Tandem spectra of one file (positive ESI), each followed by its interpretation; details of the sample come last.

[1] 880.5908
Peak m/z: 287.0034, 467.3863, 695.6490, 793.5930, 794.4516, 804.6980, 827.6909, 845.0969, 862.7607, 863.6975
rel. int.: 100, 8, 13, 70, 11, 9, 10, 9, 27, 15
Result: Tentatively the lipid PI 36:2 (C45H83O13P, [M+NH4]+). Confidence 0.58. Retention time: 49.4 min.
Peak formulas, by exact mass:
- 793.5930 C43H86O10P+ loss of C2HNO3

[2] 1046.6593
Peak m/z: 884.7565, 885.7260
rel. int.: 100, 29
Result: Ion formula probably C52H97NNaO18+. A better scan would help confirm this. Retention time: 49.8 min.

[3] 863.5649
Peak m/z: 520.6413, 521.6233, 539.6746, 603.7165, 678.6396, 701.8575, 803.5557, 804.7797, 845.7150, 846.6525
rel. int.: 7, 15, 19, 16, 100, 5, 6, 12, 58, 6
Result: Ion formula probably C45H84O13P+. This ion alone may not settle the call. Some main peaks are unassigned, so the spectrum may be mixed. Retention time: 49.8 min.

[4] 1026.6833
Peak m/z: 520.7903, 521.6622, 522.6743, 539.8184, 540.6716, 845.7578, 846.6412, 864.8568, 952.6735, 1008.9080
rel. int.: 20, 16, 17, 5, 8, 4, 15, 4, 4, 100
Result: Ion formula probably C52H98NO18+. The selected precursor is its M+2 isotope peak. Retention time: 49.9 min.

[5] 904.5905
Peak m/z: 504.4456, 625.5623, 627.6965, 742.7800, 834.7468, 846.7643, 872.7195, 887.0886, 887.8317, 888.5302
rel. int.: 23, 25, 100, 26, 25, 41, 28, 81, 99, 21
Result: Ion formula probably C47H87NO13P+. Some main peaks are unassigned, so the spectrum may be mixed. Retention time: 49.9 min.

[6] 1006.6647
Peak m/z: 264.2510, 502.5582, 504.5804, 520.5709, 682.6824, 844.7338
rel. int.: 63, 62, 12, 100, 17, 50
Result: Composition C52H96NO17+; not identified further. A better scan would help confirm this. Some main peaks are unassigned, so the spectrum may be mixed. Retention time: 50.0 min.

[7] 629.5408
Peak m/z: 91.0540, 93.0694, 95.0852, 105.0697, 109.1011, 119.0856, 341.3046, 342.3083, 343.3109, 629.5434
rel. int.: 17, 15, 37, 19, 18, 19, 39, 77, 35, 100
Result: Fragments with one fitting formula: 119.0856 C9H11+, 109.1011 C8H13+, 105.0697 C8H9+, 95.0852 C7H11+, 93.0694 C7H9+, 91.0540 C7H7+. Commonly read as 91.0540 (benzyl or tropylium), though other structures fit. No formula scored well. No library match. Retention time: 50.0 min.

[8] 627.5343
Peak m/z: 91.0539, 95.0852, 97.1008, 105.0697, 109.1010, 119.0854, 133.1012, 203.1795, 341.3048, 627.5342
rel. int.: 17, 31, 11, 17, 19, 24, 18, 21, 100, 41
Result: Ion formula probably C41H71O4+. Retention time: 50.2 min.
Peak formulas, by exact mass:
- 627.5342 C41H71O4+ (precursor)
- 341.3048 C21H41O3+
- 203.1795 C15H23+
- 133.1012 C10H13+
- 119.0854 C9H11+
- 109.1010 C8H13+
- 105.0697 C8H9+
- 97.1008 C7H13+
- 95.0852 C7H11+
- 91.0539 C7H7+

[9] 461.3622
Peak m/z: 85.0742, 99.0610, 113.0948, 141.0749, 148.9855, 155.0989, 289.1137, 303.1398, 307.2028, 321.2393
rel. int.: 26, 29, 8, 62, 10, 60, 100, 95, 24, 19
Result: Ion formula probably C29H49O4+. A better scan would help confirm this. Some main peaks are unassigned, so the spectrum may be mixed. Retention time: 50.3 min.

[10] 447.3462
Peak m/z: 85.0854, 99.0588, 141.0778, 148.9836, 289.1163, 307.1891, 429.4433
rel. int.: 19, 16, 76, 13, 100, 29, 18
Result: Ion formula probably C28H47O4+. Some main peaks are unassigned, so the spectrum may be mixed. Retention time: 50.4 min.

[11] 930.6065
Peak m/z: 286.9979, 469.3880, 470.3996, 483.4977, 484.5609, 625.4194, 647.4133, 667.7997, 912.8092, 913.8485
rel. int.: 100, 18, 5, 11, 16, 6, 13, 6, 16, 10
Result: Likely the lipid PI 40:5 (C49H85O13P, [M+NH4]+). Confidence 0.73. Retention time: 50.5 min.
Peak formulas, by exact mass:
- 470.3996 C31H52NO2+
- 469.3880 C28H53O5+

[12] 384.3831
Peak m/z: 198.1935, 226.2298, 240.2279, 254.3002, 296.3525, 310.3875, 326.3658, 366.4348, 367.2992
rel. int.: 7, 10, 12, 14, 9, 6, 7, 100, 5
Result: Composition C24H50NO2+; not identified further. Retention time: 50.5 min.

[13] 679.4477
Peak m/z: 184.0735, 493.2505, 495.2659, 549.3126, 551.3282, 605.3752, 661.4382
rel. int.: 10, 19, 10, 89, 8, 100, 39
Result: Precursor loses H2O to 661.4382. Tentative formulas, best first: C42H64O5P+, score 0.46; C32H63N4O11+, score 0.19; C34H68N2O7PS+, score 0.08. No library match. Retention time: 50.6 min.

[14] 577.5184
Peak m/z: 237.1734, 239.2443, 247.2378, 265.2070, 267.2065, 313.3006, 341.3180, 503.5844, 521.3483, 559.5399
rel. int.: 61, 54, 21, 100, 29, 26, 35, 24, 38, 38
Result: Composition C37H69O4+; not identified further. A better scan would help confirm this. Retention time: 50.7 min.

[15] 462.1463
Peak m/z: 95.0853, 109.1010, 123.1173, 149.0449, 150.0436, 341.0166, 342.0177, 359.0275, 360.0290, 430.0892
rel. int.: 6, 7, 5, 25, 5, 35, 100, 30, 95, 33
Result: Fragments with one fitting formula: 109.1010 C8H13+, 95.0853 C7H11+. No formula scored well. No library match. Retention time: 50.8 min.

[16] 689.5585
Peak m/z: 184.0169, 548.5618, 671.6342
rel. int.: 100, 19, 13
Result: Composition C38H78N2O6P+; not identified further. A better scan would help confirm this. Retention time: 50.8 min.

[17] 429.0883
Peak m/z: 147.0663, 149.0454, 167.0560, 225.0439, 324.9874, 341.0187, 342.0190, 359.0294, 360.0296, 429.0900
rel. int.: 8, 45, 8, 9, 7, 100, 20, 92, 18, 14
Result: Reads as siloxane background ion. Confidence 0.95. Retention time: 50.8 min.

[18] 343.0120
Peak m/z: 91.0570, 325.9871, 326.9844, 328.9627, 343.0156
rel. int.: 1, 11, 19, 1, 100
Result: Reads as inorganic or metal-containing ion. Confidence 0.80. Retention time: 50.9 min.

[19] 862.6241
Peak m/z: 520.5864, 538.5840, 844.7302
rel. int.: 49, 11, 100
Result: Composition C46H88NO13+; not identified further. A better scan would help confirm this. Some main peaks are unassigned, so the spectrum may be mixed. Retention time: 51.2 min.

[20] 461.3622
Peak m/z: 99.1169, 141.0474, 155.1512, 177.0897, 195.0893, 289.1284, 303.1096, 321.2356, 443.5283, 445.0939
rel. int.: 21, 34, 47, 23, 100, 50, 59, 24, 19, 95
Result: Ion formula probably C29H49O4+. A better scan would help confirm this. Some main peaks are unassigned, so the spectrum may be mixed. Retention time: 51.3 min.

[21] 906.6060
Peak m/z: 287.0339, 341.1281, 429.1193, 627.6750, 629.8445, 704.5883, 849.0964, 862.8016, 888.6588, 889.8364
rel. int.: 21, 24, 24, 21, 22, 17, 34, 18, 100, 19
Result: Ion formula probably C47H89NO13P+. Some main peaks are unassigned, so the spectrum may be mixed. Retention time: 51.3 min.

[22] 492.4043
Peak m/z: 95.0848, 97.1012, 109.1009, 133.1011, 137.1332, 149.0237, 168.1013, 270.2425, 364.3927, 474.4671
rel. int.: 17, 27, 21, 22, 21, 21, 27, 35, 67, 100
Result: Ion formula probably C30H54NO4+. The call may need more than this one scan. Confidence 0.63. Retention time: 51.8 min.
Peak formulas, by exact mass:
- 364.3927 C25H50N+ loss of C5H4O4
- 270.2425 C16H32NO2+
- 168.1013 C9H14NO2+
- 149.0237 C8H5O3+
- 137.1332 C10H17+
- 133.1011 C10H13+
- 109.1009 C8H13+
- 97.1012 C7H13+
- 95.0848 C7H11+

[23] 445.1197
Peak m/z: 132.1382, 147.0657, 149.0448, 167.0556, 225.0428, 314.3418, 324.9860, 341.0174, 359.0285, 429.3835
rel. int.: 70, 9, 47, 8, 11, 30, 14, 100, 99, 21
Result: Reads as siloxane background ion. Confidence 0.95. Retention time: 51.8 min.

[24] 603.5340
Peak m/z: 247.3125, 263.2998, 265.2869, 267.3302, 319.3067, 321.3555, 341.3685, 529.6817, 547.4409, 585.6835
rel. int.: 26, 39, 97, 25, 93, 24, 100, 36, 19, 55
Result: Composition C39H71O4+; not identified further. A better scan would help confirm this. Retention time: 51.9 min.

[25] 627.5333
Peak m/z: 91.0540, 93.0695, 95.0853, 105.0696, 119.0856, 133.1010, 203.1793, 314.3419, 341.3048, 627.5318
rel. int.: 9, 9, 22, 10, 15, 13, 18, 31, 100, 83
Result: Ion formula probably C41H71O4+. Retention time: 52.0 min.
Peak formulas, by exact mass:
- 627.5318 C41H71O4+ (precursor)
- 341.3048 C21H41O3+
- 203.1793 C15H23+
- 133.1010 C10H13+
- 119.0856 C9H11+
- 105.0696 C8H9+
- 95.0853 C7H11+
- 93.0695 C7H9+
- 91.0540 C7H7+

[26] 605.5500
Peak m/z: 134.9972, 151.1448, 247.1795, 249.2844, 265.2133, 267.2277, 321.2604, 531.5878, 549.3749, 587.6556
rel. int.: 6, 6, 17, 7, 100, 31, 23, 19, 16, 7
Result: Composition C39H73O4+; not identified further. A better scan would help confirm this. Retention time: 52.7 min.

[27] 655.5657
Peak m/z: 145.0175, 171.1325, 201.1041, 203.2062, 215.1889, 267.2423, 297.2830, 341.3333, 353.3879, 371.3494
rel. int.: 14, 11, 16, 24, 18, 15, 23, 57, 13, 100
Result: Composition C43H75O4+; not identified further. A better scan would help confirm this. Retention time: 52.7 min.

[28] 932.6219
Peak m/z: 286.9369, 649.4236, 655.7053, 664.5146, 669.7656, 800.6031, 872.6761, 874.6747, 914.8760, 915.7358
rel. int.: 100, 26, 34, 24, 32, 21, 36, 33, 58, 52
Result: Ion formula probably C49H91NO13P+. Some main peaks are unassigned, so the spectrum may be mixed. Retention time: 52.7 min.

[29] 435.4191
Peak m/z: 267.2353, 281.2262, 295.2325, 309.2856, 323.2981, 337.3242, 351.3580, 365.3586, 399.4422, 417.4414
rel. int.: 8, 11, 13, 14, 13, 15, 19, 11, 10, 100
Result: Composition C29H55O2+; not identified further. A better scan would help confirm this. Some main peaks are unassigned, so the spectrum may be mixed. Retention time: 52.8 min.

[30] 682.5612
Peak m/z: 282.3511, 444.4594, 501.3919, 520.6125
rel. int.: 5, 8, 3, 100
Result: Composition C40H76NO7+; not identified further. A better scan would help confirm this. Some main peaks are unassigned, so the spectrum may be mixed. Retention time: 52.9 min.

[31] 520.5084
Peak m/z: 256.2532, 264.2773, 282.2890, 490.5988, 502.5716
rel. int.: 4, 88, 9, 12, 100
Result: Composition C34H66NO2+; not identified further. A better scan would help confirm this. Some main peaks are unassigned, so the spectrum may be mixed. Retention time: 53.0 min.

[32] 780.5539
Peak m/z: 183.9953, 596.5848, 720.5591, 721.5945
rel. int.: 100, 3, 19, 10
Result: Likely the lipid PC 36:5 (C44H78NO8P, [M+H]+). Confidence 0.82. Retention time: 53.0 min.

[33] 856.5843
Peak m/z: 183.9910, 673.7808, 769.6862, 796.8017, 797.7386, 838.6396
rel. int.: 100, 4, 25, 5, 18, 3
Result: Ion formula probably C50H83NO8P+. Confidence 0.51. Retention time: 53.2 min.
Peak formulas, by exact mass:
- 183.9910 C7H5O4P+•

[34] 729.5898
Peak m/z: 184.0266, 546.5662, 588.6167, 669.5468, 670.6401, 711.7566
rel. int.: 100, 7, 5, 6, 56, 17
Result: Ion formula probably C41H82N2O6P+. Retention time: 53.4 min.

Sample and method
Source: Homo sapiens
Instrument: LTQ Orbitrap Velos
Material: primary lung fibroblasts
Treatment: icMERS-CoV infection
Method: lipidomics LC-MS/MS, positive mode, HSS T3, LTQ Orbitrap Velos
Time: 0 h
Dataset: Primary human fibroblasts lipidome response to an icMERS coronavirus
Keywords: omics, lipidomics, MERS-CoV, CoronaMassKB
